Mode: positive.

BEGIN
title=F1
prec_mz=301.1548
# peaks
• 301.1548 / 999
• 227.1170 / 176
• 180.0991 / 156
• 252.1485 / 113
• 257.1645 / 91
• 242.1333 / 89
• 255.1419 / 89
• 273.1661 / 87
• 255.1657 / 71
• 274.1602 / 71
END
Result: Best ion formula, uncertain: C17H21N2O3+. This scan alone may not settle the call. Eluted at 3.9 min.

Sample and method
Organism or sample type: Homo sapiens
Mass spectrometer: maXis
Study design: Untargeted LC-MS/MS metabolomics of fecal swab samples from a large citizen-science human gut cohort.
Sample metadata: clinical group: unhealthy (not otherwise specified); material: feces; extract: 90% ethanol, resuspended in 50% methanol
Study: AmericanGut3K dataset
Tags: Fecal
MassIVE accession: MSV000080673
